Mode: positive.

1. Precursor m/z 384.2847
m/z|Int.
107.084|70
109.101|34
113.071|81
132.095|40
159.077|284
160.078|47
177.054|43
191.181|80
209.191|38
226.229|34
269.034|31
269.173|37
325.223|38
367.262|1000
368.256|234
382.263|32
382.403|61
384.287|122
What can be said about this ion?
Best ion formula, uncertain: C20H38N3O4+. A better scan would help confirm this. RT = 5.2 min

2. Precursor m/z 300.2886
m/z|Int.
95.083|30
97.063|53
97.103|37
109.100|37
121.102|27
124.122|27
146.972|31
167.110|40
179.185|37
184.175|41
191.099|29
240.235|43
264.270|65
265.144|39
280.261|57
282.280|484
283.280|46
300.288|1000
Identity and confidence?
Likely formula C18H37NO2 ([M+H]+, ion C18H38NO2+). Estimated probability 0.84. RT = 5.4 min

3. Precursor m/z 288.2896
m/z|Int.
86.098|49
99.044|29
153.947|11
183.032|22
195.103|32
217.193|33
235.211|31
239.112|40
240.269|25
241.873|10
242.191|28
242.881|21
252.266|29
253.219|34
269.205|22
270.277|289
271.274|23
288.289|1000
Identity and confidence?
Likely formula C17H37NO2 ([M+H]+, ion C17H38NO2+). Estimated probability 0.72. RT = 5.4 min

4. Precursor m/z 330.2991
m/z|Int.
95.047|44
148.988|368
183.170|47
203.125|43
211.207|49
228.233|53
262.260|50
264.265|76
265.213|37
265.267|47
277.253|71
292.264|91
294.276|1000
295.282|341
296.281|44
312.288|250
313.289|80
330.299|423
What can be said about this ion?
Composition C19H40NO3+; not identified further. A better scan would help confirm this. RT = 5.2 min

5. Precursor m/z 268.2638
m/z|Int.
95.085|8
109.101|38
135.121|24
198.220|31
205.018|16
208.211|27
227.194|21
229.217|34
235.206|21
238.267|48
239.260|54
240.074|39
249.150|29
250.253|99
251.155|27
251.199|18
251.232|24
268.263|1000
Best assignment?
Assigned ions: 250.253 C17H32N+, 198.220 C13H28N+, 109.101 C8H13+, 95.085 C7H11+. Likely formula C17H33NO ([M+H]+, ion C17H34NO+). RT = 5.3 min

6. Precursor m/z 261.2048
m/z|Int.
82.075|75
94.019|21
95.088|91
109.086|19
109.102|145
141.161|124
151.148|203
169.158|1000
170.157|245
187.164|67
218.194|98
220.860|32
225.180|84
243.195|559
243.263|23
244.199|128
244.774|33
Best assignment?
A weak lead: MG 11:0, C14H28O4, [M+H]+. A better scan would help confirm this. Estimated probability 0.77. RT = 5.4 min

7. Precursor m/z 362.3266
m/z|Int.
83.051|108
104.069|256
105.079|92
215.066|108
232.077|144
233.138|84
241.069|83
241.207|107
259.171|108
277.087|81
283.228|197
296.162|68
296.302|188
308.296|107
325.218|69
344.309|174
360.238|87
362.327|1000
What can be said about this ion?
Best ion formula, uncertain: C20H44NO4+. A better scan would help confirm this. Some main peaks are unassigned, so the spectrum may be mixed. RT = 5.4 min

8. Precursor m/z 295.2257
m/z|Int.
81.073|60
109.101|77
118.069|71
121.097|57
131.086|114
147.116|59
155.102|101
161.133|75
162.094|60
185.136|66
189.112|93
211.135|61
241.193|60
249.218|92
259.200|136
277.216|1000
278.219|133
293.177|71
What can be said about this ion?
Likely formula C18H30O3 ([M+H]+, ion C18H31O3+). Estimated probability 0.84. RT = 5.3 min

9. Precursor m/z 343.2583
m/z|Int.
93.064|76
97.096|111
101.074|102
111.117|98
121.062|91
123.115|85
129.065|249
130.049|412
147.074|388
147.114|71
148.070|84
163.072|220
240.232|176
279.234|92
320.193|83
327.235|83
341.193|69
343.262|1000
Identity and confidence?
Likely formula C18H34N2O4 ([M+H]+, ion C18H35N2O4+). RT = 5.2 min

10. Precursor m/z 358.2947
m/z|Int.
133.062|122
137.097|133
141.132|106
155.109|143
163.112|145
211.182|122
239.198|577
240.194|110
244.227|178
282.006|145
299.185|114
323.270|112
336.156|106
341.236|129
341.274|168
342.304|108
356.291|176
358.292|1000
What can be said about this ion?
Main product ions: 244.227 C14H30NO2+, 163.112 C11H15O+. Best ion formula, uncertain: C20H40NO4+. Some main peaks are unassigned, so the spectrum may be mixed. RT = 5.3 min

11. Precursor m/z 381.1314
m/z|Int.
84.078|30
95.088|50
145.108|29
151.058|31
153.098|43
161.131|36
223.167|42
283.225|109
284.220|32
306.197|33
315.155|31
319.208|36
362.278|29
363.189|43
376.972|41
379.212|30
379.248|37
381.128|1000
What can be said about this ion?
Best ion formula, uncertain: C20H22NaO6+. A better scan would help confirm this. RT = 5.5 min

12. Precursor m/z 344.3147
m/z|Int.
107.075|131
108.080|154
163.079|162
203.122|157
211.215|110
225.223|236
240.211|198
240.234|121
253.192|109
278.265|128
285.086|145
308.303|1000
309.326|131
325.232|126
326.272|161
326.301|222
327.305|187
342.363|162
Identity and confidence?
Best ion formula, uncertain: C20H42NO3+. Some main peaks are unassigned, so the spectrum may be mixed. RT = 5.5 min

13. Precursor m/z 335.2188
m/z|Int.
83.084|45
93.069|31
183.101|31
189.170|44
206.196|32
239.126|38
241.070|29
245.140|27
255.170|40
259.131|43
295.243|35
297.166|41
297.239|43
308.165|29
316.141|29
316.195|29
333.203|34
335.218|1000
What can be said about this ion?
Best ion formula, uncertain: C20H31O4+. A better scan would help confirm this. RT = 5.4 min

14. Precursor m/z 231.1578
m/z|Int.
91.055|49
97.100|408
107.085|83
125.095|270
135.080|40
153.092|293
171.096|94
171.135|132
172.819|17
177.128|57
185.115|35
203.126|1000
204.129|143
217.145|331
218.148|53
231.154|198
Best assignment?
Peaks explained: 217.145 C11H21O4+, 203.126 C10H19O4+, 97.100 C7H13+. [M+H]+ of C12H22O4; best candidate, uncertain: 9-O-ethyl 1-O-methyl nonanedioate, CCOC(=O)CCCCCCCC(=O)OC. Class: Fatty Acyls. Estimated probability 0.63. RT = 5.3 min.
Candidates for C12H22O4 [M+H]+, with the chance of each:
  9-O-ethyl 1-O-methyl nonanedioate, CCOC(=O)CCCCCCCC(=O)OC (63%)
  not listed (37%)

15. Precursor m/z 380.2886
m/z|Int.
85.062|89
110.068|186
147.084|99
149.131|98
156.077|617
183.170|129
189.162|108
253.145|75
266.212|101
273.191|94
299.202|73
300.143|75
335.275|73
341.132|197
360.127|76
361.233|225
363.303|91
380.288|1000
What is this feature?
Composition C21H38N3O3+; not identified further. A better scan would help confirm this. RT = 5.4 min

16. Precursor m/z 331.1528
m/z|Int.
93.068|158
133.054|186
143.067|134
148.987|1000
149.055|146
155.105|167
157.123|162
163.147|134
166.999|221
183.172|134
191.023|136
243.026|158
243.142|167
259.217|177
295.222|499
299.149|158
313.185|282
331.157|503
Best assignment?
Best ion formula, uncertain: C14H28NaO5S+. A better scan would help confirm this. RT = 5.3 min

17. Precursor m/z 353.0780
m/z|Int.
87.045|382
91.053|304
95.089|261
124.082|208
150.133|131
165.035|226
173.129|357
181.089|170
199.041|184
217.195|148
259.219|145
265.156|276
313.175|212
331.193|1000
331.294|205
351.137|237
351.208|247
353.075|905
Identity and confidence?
Best ion formula, uncertain: C18H18KO5+. Another ion of the same compound would help confirm this. Some main peaks are unassigned, so the spectrum may be mixed. RT = 5.5 min

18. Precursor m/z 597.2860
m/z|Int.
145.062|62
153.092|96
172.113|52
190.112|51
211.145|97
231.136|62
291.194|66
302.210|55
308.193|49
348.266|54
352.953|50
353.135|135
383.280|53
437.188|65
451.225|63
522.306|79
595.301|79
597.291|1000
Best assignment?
Precursor loses C6H10O4 to 451.225. RT = 5.2 min

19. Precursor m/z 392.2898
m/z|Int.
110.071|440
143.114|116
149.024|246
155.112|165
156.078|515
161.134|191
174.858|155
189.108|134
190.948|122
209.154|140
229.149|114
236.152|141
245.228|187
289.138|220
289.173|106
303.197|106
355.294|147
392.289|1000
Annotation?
Best ion formula, uncertain: C22H38N3O3+. A better scan would help confirm this. RT = 5.3 min

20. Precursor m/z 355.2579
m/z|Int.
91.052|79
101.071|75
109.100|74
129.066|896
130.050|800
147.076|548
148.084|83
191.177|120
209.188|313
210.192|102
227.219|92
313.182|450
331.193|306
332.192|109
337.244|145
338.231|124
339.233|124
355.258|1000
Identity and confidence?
Assigned ions: 209.188 C14H25O+, 147.076 C5H11N2O3+, 130.050 C5H8NO3+, 129.066 C5H9N2O2+. Likely formula C19H34N2O4 ([M+H]+, ion C19H35N2O4+). Estimated probability 0.85. RT = 5.3 min

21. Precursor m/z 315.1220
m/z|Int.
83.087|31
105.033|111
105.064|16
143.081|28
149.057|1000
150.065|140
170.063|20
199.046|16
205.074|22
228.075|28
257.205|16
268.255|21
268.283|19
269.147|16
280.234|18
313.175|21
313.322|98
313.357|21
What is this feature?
Composition C18H19O5+; not identified further. A better scan would help confirm this. Some main peaks are unassigned, so the spectrum may be mixed. RT = 5.5 min

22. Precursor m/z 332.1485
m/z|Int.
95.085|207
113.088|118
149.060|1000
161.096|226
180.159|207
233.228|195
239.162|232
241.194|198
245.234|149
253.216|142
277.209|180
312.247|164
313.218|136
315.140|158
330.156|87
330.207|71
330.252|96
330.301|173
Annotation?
Fragment formulas: 161.096 C11H13O+, 149.060 C9H9O2+, 95.085 C7H11+. Best ion formula, uncertain: C18H22NO5+. RT = 5.5 min

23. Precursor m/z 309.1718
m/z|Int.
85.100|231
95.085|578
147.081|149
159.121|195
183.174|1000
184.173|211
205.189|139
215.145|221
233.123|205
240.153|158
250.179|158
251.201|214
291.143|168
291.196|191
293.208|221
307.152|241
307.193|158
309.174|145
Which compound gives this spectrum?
Best ion formula, uncertain: C14H29O5S+. A better scan would help confirm this. Estimated probability 0.72. RT = 5.3 min.
Candidates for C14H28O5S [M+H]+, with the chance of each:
  2-dodecanoyloxyethanesulfonic acid, CCCCCCCCCCCC(=O)OCCS(=O)(=O)O (31%)
  1-hydroxyethylsulfonyl dodecanoate, CCCCCCCCCCCC(=O)OS(=O)(=O)C(C)O (3%)
  not listed (66%)

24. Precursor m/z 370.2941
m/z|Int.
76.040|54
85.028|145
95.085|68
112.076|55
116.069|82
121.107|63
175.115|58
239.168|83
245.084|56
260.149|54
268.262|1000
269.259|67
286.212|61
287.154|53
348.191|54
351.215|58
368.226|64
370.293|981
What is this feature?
Best ion formula, uncertain: C21H40NO4+. Estimated probability 0.84. RT = 5.4 min

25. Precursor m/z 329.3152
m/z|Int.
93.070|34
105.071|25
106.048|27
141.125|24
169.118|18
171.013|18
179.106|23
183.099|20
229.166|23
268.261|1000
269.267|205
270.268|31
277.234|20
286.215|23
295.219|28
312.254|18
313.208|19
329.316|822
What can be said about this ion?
Likely formula C19H40N2O2 ([M+H]+, ion C19H41N2O2+). A better scan would help confirm this. Estimated probability 0.90. RT = 5.4 min.
Candidates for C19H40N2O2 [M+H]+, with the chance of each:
  N,N-dimethyl-3-(tetradecanoylamino)propan-1-amine oxide, CCCCCCCCCCCCCC(=O)NCCC[N+](C)(C)[O-] (42%)
  not listed (58%)

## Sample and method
Species: Homo sapiens
Acquired on: maXis
Study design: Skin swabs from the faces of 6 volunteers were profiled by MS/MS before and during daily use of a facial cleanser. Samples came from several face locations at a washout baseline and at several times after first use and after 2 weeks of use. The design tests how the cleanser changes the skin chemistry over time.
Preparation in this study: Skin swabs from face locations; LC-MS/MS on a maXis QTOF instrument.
Sample metadata: treatment: no cleanser (washout, water only); material: facial skin swab; time: end of washout, week 4
Title: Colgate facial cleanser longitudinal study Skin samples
